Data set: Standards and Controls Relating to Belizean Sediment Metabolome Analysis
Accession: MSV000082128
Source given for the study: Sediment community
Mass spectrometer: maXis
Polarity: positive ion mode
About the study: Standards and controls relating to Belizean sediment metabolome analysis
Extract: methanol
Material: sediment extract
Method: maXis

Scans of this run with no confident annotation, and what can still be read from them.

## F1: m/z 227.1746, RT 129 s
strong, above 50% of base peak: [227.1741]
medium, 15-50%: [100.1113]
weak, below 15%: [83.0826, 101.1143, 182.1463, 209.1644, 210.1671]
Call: [M+H]+ of C12H22N2O2; best candidate, uncertain: 1,8-diazacyclotetradecane-2,7-dione, O=C1CCCCC(=O)NCCCCCCN1.
Possible structures for C12H22N2O2 [M+H]+ (probability): 1,8-diazacyclotetradecane-2,7-dione, O=C1CCCCC(=O)NCCCCCCN1, p=63% | something else, p=37%
Fragment ions: 227.1741 = C12H23N2O2+ precursor | 209.1644 = C12H21N2O+ (H2O lost) | 100.1113 = C6H14N+

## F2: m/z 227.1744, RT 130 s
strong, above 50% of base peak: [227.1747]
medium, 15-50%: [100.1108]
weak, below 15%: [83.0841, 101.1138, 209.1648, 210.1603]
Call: [M+H]+ of C12H22N2O2; best candidate, uncertain: 1,8-diazacyclotetradecane-2,7-dione, O=C1CCCCC(=O)NCCCCCCN1. A better scan would help confirm this.
Possible structures for C12H22N2O2 [M+H]+ (probability): 1,8-diazacyclotetradecane-2,7-dione, O=C1CCCCC(=O)NCCCCCCN1, p=59% | something else, p=41%
Fragment ions: 227.1747 = C12H23N2O2+ precursor | 100.1108 = C6H14N+ | 83.0841 = C6H11+

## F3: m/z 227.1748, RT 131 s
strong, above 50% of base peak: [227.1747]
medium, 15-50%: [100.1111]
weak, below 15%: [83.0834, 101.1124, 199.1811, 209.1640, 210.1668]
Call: [M+H]+ of C12H22N2O2; best candidate, uncertain: 1,8-diazacyclotetradecane-2,7-dione, O=C1CCCCC(=O)NCCCCCCN1.
Possible structures for C12H22N2O2 [M+H]+ (probability): 1,8-diazacyclotetradecane-2,7-dione, O=C1CCCCC(=O)NCCCCCCN1, p=64% | something else, p=36%
Fragment ions: 227.1747 = C12H23N2O2+ precursor | 209.1640 = C12H21N2O+ (H2O lost) | 100.1111 = C6H14N+

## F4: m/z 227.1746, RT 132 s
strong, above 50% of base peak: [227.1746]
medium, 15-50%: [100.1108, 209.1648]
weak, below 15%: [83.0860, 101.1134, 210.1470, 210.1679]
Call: C12H23N2O2+; most likely C12H22N2O2 as [M+H]+. No structure assigned. A better scan would help confirm this.
Possible structures for C12H22N2O2 [M+H]+ (probability): 1,8-diazacyclotetradecane-2,7-dione, O=C1CCCCC(=O)NCCCCCCN1, p=39% | something else, p=61%
Fragment ions: 227.1746 = C12H23N2O2+ precursor | 100.1108 = C6H14N+

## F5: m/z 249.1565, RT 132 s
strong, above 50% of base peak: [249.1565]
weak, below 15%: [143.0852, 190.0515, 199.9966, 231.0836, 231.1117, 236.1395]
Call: Ion formula C12H22N2NaO2+; adduct and structure open. Another ion of the same compound would help confirm this.

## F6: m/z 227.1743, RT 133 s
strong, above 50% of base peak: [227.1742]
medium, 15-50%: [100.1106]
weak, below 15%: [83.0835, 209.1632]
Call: [M+H]+ of C12H22N2O2; best candidate, uncertain: 1,8-diazacyclotetradecane-2,7-dione, O=C1CCCCC(=O)NCCCCCCN1.
Possible structures for C12H22N2O2 [M+H]+ (probability): 1,8-diazacyclotetradecane-2,7-dione, O=C1CCCCC(=O)NCCCCCCN1, p=64% | something else, p=36%
Fragment ions: 227.1742 = C12H23N2O2+ precursor | 209.1632 = C12H21N2O+ (H2O lost) | 100.1106 = C6H14N+

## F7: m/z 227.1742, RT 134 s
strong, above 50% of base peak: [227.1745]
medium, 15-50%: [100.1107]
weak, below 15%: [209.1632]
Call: [M+H]+ of C12H22N2O2; best candidate, uncertain: 1,8-diazacyclotetradecane-2,7-dione, O=C1CCCCC(=O)NCCCCCCN1.
Possible structures for C12H22N2O2 [M+H]+ (probability): 1,8-diazacyclotetradecane-2,7-dione, O=C1CCCCC(=O)NCCCCCCN1, p=64% | something else, p=36%
Fragment ions: 227.1745 = C12H23N2O2+ precursor | 209.1632 = C12H21N2O+ (H2O lost) | 100.1107 = C6H14N+

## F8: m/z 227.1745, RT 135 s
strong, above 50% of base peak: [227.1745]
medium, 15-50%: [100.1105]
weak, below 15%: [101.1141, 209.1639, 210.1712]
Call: C12H23N2O2+; most likely C12H22N2O2 as [M+H]+. No structure assigned. A better scan would help confirm this.
Possible structures for C12H22N2O2 [M+H]+ (probability): 1,8-diazacyclotetradecane-2,7-dione, O=C1CCCCC(=O)NCCCCCCN1, p=35% | something else, p=65%
Fragment ions: 227.1745 = C12H23N2O2+ precursor | 209.1639 = C12H21N2O+ (H2O lost) | 100.1105 = C6H14N+

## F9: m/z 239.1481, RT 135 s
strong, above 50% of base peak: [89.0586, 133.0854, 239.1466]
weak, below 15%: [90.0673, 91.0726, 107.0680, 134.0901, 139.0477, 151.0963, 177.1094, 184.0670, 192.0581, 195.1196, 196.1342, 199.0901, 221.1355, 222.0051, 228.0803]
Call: [M+H]+ of C10H22O6; best candidate, uncertain: pentaethylene glycol, OCCOCCOCCOCCOCCO. The call may need more than this one scan.
Possible structures for C10H22O6 [M+H]+ (probability): pentaethylene glycol, OCCOCCOCCOCCOCCO, p=53% | something else, p=47%
Fragment ions: 239.1466 = C10H23O6+ precursor | 151.0963 = C6H15O4+ (C4H8O2 lost) | 133.0854 = C6H13O3+ | 89.0586 = C4H9O2+

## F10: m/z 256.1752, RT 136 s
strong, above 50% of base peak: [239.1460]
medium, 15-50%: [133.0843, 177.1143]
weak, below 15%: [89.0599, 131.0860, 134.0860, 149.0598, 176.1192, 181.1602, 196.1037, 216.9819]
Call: Ion formula C10H26NO6+; adduct and structure open. Another ion of the same compound would help confirm this.

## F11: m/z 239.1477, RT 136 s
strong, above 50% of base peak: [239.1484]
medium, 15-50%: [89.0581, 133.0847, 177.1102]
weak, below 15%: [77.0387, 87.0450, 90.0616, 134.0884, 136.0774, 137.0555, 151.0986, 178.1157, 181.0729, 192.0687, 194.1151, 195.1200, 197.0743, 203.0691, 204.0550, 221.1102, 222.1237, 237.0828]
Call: Tentative formulas, best first: C9H20N4NaO2+ (score 0.09, explains 56%).

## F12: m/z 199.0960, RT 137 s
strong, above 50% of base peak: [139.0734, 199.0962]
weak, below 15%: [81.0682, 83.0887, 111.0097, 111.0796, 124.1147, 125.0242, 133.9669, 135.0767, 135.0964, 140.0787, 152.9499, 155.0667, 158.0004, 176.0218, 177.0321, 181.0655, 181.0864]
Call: Tentative composition C10H15O4+.
Possible structures for C10H14O4 [M+H]+ (probability): 3,4-diacetylhexane-2,5-dione, CC(=O)C(C(C)=O)C(C(C)=O)C(C)=O, p=14% | (3-tert-butyl-5-oxo-2H-furan-2-yl) acetate, CC(=O)OC1OC(=O)C=C1C(C)(C)C, p=7% | 2-(5-butyl-3-oxofuran-2-yl)acetic acid, CCCCC1=CC(=O)C(CC(=O)O)O1, p=5% | something else, p=74%
Fragment ions: 199.0962 = C10H15O4+ precursor | 139.0734 = C8H11O2+ (C2H4O2 lost) | 111.0796 = C7H11O+ (C3H4O3 lost)

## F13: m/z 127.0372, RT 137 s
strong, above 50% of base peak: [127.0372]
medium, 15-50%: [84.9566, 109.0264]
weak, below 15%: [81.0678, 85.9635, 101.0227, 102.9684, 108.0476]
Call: Mass differences fit H2O to 109.0264. By mass alone: 101.0227 C4H5O3+.

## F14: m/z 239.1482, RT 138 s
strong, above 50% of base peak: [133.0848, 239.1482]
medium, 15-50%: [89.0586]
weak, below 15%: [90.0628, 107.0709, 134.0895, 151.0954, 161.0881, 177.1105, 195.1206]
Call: Likely pentaethylene glycol, OCCOCCOCCOCCOCCO (C10H22O6, [M+H]+). Class: Organooxygen compounds.
Possible structures for C10H22O6 [M+H]+ (probability): pentaethylene glycol, OCCOCCOCCOCCOCCO, p=87% | something else, p=13%
Fragment ions: 239.1482 = C10H23O6+ precursor | 195.1206 = C8H19O5+ (C2H4O lost) | 177.1105 = C8H17O4+ from *CCOCCOCCOCCO | 151.0954 = C6H15O4+ from *OCCOCCOCCO | 133.0848 = C6H13O3+ from *CCOCCOCCO | 89.0586 = C4H9O2+ from *CCOCCO

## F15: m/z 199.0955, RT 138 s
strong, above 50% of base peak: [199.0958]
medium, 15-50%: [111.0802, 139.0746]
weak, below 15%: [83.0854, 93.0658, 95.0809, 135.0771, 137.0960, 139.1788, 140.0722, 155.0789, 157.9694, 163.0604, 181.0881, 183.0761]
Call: Tentative composition C10H15O4+. A better scan would help confirm this.
Possible structures for C10H14O4 [M+H]+ (probability): 3,4-diacetylhexane-2,5-dione, CC(=O)C(C(C)=O)C(C(C)=O)C(C)=O, p=10% | (3-tert-butyl-5-oxo-2H-furan-2-yl) acetate, CC(=O)OC1OC(=O)C=C1C(C)(C)C, p=5% | 2-(5-butyl-3-oxofuran-2-yl)acetic acid, CCCCC1=CC(=O)C(CC(=O)O)O1, p=4% | something else, p=81%
Fragment ions: 199.0958 = C10H15O4+ precursor | 139.0746 = C8H11O2+ (C2H4O2 lost) | 137.0960 = C9H13O+ (CH2O3 lost) | 111.0802 = C7H11O+ (C3H4O3 lost) | 83.0854 = C6H11+

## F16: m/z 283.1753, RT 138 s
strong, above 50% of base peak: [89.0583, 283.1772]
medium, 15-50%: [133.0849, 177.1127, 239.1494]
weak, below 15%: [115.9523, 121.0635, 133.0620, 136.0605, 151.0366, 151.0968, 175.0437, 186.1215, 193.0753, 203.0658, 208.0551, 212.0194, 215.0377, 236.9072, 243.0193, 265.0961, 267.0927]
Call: Tentative formulas, best first: C13H23N4O3+ (score 0.12, explains 49%). By mass alone: 151.0968 C7H11N4+, 133.0849 C6H13O3+. Possible markers: 133.0849 (polyethylene glycol unit).

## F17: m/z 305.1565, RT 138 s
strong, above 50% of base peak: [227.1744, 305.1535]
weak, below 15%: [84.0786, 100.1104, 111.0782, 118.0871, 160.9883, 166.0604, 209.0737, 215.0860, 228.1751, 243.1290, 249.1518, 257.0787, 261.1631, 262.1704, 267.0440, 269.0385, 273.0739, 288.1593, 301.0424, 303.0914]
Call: Tentative composition C12H26NaO7+. Another ion of the same compound would help confirm this.

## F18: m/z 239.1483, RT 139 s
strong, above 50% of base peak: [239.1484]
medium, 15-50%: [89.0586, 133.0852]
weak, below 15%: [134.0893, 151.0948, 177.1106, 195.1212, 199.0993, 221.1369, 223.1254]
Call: Likely pentaethylene glycol, OCCOCCOCCOCCOCCO (C10H22O6, [M+H]+). Class: Organooxygen compounds.
Possible structures for C10H22O6 [M+H]+ (probability): pentaethylene glycol, OCCOCCOCCOCCOCCO, p=87% | something else, p=13%
Fragment ions: 239.1484 = C10H23O6+ precursor | 221.1369 = C10H21O5+ (H2O lost) | 195.1212 = C8H19O5+ (C2H4O lost) | 177.1106 = C8H17O4+ from *CCOCCOCCOCCO | 151.0948 = C6H15O4+ from *OCCOCCOCCO | 133.0852 = C6H13O3+ from *CCOCCOCCO | 89.0586 = C4H9O2+ from *CCOCCO

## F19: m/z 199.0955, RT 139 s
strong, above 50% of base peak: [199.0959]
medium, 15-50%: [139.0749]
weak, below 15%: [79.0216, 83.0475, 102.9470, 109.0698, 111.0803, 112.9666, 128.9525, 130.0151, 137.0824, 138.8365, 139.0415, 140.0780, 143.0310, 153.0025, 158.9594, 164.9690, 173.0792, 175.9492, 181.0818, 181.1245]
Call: Tentative composition C10H15O4+.
Possible structures for C10H14O4 [M+H]+ (probability): Decarestrictine I, CC1CC(O)C2C=CC(CC(=O)O1)O2, p=12% | 3,4-diacetylhexane-2,5-dione, CC(=O)C(C(C)=O)C(C(C)=O)C(C)=O, p=8% | COC(=O)C1C(O)=CC(=O)CC1(C)C, p=6% | something else, p=74%
Fragment ions: 199.0959 = C10H15O4+ precursor | 139.0749 = C8H11O2+ (C2H4O2 lost) | 111.0803 = C7H11O+ (C3H4O3 lost)

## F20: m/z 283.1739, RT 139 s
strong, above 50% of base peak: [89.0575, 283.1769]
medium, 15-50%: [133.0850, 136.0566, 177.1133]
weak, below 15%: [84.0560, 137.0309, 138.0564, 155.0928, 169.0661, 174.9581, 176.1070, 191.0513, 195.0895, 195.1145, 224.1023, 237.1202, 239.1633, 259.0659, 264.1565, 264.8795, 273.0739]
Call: By mass alone: 133.0850 C6H13O3+. Possible markers: 133.0850 (polyethylene glycol unit).

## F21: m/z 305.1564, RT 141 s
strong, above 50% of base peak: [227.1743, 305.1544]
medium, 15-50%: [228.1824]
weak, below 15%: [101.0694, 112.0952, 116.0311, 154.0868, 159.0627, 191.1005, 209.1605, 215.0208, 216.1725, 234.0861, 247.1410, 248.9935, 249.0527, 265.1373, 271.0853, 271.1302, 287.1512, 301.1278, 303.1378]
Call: Tentative composition C12H26NaO7+. Another ion of the same compound would help confirm this.

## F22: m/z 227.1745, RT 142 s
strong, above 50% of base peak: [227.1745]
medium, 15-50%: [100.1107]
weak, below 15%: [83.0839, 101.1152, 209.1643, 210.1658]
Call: [M+H]+ of C12H22N2O2; best candidate, uncertain: 1,8-diazacyclotetradecane-2,7-dione, O=C1CCCCC(=O)NCCCCCCN1.
Possible structures for C12H22N2O2 [M+H]+ (probability): 1,8-diazacyclotetradecane-2,7-dione, O=C1CCCCC(=O)NCCCCCCN1, p=64% | something else, p=36%
Fragment ions: 227.1745 = C12H23N2O2+ precursor | 209.1643 = C12H21N2O+ (H2O lost) | 100.1107 = C6H14N+
